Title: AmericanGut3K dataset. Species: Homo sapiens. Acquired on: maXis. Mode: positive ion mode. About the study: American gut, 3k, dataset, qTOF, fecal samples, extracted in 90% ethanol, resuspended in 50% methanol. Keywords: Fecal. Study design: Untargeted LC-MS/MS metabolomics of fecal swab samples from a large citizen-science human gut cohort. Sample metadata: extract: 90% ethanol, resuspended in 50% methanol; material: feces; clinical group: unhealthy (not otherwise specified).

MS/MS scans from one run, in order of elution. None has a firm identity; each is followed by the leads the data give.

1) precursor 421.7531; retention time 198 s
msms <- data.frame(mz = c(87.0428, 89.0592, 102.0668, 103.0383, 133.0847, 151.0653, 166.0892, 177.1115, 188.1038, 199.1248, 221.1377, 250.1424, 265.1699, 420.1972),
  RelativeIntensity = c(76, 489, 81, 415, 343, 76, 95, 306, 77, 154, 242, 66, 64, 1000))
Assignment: By mass alone: 103.0383 C4H7O3+, 89.0592 C4H9O2+. Often a marker: 89.0592 (polyethylene glycol unit); isomers are possible.

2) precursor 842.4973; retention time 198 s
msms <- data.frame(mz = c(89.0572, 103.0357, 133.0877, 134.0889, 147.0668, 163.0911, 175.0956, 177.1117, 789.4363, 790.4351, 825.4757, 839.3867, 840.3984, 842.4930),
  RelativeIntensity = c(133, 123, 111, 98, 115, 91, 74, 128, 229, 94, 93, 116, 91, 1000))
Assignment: Tentative composition C36H76NO20+. Another ion of the same compound would help confirm this.

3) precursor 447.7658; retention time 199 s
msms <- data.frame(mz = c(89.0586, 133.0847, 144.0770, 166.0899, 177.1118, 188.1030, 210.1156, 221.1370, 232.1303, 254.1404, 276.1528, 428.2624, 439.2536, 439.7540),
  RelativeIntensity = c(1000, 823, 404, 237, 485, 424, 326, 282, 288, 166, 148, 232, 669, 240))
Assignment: By mass alone: 89.0586 C4H9O2+. Often a marker: 89.0586 (polyethylene glycol unit); isomers are possible.

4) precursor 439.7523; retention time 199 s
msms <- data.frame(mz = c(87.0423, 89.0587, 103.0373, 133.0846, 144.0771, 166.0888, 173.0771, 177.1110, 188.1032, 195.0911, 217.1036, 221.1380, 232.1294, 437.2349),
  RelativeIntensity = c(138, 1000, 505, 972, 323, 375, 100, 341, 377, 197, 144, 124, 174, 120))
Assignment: By mass alone: 89.0587 C4H9O2+. Often a marker: 89.0587 (polyethylene glycol unit); isomers are possible.

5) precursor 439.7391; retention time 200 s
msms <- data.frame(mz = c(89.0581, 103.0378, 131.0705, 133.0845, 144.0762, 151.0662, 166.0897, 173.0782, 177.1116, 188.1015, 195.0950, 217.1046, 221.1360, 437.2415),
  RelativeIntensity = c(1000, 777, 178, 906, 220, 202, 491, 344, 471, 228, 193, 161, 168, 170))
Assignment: By mass alone: 131.0705 C6H11O3+, 103.0378 C4H7O3+.

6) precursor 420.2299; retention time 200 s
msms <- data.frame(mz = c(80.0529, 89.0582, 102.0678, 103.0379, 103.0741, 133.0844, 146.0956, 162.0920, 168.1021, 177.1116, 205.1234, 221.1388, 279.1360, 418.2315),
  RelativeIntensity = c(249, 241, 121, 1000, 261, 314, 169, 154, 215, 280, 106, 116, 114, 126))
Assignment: By mass alone: 146.0956 C10H12N+, 103.0379 C4H7O3+.

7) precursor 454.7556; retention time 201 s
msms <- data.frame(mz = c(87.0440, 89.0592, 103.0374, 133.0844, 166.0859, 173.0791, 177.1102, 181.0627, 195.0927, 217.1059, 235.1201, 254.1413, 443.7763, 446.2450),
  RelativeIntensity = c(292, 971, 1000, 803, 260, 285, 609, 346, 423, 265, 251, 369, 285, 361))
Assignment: By mass alone: 89.0592 C4H9O2+, 87.0440 C4H7O2+. Often a marker: 89.0592 (polyethylene glycol unit); isomers are possible.

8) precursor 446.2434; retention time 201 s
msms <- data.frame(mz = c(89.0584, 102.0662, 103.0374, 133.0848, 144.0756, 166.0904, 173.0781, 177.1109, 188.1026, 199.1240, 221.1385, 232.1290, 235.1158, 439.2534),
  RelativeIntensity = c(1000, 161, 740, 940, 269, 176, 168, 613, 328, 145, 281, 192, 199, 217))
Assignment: Reads as magnesium adduct ion (MgC14H38N4O10+).

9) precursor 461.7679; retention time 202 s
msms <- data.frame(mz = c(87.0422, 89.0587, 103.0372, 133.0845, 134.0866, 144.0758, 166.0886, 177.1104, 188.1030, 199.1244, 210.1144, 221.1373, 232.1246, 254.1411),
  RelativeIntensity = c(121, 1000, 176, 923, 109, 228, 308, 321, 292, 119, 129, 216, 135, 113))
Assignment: By mass alone: 144.0758 C5H10N3O2+, 89.0587 C4H9O2+. Often a marker: 89.0587 (polyethylene glycol unit); isomers are possible.

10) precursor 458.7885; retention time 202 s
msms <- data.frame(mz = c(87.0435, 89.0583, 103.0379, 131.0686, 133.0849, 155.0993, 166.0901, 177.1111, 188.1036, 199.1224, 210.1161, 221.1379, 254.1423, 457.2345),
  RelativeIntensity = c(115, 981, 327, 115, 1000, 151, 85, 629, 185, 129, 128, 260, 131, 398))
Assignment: By mass alone: 103.0379 C4H7O3+, 87.0435 C4H7O2+.

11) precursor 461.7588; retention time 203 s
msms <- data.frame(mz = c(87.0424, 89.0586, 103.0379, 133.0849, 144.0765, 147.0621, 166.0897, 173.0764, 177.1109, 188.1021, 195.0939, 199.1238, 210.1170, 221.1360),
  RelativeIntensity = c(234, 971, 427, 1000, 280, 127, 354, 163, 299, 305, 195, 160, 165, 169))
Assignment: By mass alone: 103.0379 C4H7O3+, 89.0586 C4H9O2+. Often a marker: 89.0586 (polyethylene glycol unit); isomers are possible.

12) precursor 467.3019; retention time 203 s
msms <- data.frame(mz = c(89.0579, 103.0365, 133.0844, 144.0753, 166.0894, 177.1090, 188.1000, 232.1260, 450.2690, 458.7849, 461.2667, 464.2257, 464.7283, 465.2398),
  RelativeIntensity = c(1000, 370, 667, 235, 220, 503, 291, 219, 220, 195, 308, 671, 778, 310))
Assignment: Tentative composition C26H43O7+. This scan alone may not settle the call. Much of the strong signal is not assigned to this ion.

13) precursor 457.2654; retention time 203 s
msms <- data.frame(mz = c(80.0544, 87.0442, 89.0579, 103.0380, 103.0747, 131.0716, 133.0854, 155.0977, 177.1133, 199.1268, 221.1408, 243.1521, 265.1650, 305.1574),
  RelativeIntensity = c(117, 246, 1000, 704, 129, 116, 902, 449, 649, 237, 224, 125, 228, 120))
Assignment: Tentative composition C20H41O11+. This scan alone may not settle the call.

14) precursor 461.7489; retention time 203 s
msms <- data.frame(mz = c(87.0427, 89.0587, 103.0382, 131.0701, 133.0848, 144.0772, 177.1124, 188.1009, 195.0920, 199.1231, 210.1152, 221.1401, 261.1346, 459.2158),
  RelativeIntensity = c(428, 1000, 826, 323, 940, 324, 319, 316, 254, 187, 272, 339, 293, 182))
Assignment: By mass alone: 103.0382 C4H7O3+, 89.0587 C4H9O2+. Often a marker: 89.0587 (polyethylene glycol unit); isomers are possible.

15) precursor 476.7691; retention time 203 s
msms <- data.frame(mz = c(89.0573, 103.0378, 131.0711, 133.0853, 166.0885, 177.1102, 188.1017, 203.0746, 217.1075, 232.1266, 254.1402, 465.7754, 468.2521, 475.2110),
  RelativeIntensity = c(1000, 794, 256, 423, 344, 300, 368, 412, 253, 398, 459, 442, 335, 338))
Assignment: By mass alone: 103.0378 C4H7O3+.

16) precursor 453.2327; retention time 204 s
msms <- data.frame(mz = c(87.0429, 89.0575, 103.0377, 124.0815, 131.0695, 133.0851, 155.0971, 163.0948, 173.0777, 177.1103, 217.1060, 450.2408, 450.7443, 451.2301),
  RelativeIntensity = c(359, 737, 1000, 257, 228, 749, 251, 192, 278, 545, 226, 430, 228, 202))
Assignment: Tentative composition C20H37O11+. This scan alone may not settle the call. Much of the strong signal is not assigned to this ion.

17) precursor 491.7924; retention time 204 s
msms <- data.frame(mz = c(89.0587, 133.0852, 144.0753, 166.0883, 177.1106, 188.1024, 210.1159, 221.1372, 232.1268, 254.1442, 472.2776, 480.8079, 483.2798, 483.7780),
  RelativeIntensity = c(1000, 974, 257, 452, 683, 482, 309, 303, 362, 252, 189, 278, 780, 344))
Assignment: By mass alone: 89.0587 C4H9O2+. Often a marker: 89.0587 (polyethylene glycol unit); isomers are possible.

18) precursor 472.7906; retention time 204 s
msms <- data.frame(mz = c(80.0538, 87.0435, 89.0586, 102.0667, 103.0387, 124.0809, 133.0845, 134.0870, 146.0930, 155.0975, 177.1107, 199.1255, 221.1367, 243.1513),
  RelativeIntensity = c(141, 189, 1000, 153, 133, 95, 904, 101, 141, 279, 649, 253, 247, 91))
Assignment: By mass alone: 103.0387 C4H7O3+, 89.0586 C4H9O2+, 87.0435 C4H7O2+. Often a marker: 89.0586 (polyethylene glycol unit); isomers are possible.

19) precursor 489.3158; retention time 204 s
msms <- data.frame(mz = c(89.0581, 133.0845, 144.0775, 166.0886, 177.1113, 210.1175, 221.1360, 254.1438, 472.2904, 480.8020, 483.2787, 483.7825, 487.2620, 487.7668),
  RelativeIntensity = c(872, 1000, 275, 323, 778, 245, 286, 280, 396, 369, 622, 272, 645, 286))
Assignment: Precursor loses NH3 to 472.2904.

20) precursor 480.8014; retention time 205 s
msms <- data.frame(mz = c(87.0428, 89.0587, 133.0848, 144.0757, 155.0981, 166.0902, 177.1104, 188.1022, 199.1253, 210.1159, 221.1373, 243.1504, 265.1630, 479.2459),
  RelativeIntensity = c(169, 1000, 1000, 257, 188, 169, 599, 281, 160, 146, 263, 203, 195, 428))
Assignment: By mass alone: 144.0757 C5H10N3O2+, 89.0587 C4H9O2+, 87.0428 C4H7O2+. Often a marker: 89.0587 (polyethylene glycol unit); isomers are possible.

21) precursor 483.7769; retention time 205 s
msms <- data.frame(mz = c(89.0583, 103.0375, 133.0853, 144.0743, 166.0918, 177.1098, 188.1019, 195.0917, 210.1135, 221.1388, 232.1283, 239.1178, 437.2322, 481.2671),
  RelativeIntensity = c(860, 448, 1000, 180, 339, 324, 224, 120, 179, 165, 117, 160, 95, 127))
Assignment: Unknown.

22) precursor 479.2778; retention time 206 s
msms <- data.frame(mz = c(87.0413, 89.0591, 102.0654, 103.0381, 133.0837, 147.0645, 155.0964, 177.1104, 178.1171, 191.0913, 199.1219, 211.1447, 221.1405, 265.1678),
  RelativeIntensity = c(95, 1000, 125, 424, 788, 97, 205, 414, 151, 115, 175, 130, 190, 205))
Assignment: By mass alone: 103.0381 C4H7O3+, 102.0654 C3H8N3O+, 89.0591 C4H9O2+. Often a marker: 89.0591 (polyethylene glycol unit); isomers are possible.

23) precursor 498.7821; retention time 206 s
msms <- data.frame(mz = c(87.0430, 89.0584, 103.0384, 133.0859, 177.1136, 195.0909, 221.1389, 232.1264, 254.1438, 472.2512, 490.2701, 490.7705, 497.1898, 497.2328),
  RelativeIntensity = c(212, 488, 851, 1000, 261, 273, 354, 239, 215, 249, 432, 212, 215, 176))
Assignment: By mass alone: 133.0859 C6H13O3+, 103.0384 C4H7O3+, 87.0430 C4H7O2+. Often a marker: 133.0859 (polyethylene glycol unit); isomers are possible.

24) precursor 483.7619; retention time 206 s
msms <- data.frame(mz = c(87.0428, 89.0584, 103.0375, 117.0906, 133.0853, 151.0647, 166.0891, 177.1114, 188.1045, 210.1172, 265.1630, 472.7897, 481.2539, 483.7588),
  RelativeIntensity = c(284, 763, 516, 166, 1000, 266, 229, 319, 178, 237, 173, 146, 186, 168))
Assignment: Tentative composition C12H5BrCl6NO2+. Much of the strong signal is not assigned to this ion.

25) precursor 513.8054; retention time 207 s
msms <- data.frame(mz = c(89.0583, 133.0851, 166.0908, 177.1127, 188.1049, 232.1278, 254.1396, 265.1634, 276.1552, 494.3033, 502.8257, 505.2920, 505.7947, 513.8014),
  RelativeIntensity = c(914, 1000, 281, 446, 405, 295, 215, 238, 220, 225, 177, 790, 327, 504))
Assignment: Not annotated.

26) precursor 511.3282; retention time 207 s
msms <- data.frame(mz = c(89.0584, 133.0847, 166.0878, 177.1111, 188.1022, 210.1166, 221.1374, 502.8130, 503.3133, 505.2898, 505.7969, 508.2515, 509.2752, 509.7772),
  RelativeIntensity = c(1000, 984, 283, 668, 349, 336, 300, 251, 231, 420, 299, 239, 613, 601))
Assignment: Tentative composition C28H47O8+. This scan alone may not settle the call. Much of the strong signal is not assigned to this ion.

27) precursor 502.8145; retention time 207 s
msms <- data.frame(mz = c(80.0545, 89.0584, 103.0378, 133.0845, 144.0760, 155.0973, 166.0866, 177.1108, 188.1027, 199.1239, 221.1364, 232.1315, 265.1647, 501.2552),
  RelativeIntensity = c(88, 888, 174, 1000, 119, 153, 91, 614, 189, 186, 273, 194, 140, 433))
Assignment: By mass alone: 144.0760 C5H10N3O2+, 103.0378 C4H7O3+.

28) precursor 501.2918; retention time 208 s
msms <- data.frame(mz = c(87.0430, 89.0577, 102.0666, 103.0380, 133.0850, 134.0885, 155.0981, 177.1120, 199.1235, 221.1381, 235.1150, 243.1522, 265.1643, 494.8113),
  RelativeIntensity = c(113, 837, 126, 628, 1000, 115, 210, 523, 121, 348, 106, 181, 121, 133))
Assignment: Tentative composition C22H45O12+. This scan alone may not settle the call.
Peaks:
- 265.1643: C12H25O6+
- 221.1381: C10H21O5+
- 177.1120: C8H17O4+
- 133.0850: C6H13O3+
- 103.0380: C4H7O3+
- 87.0430: C4H7O2+

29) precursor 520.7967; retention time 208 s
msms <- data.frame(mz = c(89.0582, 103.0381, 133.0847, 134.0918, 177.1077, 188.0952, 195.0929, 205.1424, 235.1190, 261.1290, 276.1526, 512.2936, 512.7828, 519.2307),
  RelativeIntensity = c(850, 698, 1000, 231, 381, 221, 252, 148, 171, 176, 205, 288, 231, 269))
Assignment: By mass alone: 103.0381 C4H7O3+.
